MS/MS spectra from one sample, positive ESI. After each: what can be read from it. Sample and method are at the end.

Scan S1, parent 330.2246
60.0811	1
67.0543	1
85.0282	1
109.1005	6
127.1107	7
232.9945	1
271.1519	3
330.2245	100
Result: Mass differences fit C3H9N to 271.1519. Small ions: 85.0282 C4H5O2+, 67.0543 C5H7+, 60.0811 C3H10N+. Collision energy 10.

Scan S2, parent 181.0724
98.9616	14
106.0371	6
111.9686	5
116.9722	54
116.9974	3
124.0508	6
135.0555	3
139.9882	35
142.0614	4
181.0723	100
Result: The ion is C7H9N4O2+. Some main peaks are unassigned, so the spectrum may be mixed. Collision energy 20.

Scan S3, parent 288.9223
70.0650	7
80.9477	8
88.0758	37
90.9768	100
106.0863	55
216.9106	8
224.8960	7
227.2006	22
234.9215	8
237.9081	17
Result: Small ions: 88.0758 C4H10NO+, 70.0650 C4H8N+. Collision energy 30.

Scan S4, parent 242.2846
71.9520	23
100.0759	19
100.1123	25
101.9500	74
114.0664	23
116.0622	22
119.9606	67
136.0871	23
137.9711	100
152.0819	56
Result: Ion formula probably C16H36N+. Some main peaks are unassigned, so the spectrum may be mixed. Collision energy 60.

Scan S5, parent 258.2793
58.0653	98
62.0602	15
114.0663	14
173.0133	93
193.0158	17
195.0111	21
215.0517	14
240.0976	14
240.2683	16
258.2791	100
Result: Likely formula C16H35NO ([M+H]+, ion C16H36NO+). Collision energy 30.

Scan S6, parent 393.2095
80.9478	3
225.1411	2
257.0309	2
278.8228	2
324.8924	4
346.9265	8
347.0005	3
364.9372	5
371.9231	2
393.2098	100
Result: Ion formula probably C16H34NaO9+. This ion alone may not settle the call. Collision energy 10.

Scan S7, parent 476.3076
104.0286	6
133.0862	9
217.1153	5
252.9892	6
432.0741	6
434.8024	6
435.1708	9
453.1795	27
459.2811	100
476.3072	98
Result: Mass differences fit NH3 to 459.2811. Small ions: 133.0862 C6H13O3+. Collision energy 10.

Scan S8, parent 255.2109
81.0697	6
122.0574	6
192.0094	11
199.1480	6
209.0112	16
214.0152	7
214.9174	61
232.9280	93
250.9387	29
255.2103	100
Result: Ion formula probably C19H27+. Possibly formed in the source. Some main peaks are unassigned, so the spectrum may be mixed. Collision energy 15.

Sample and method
Organism listed for the study: Homo sapiens
Study: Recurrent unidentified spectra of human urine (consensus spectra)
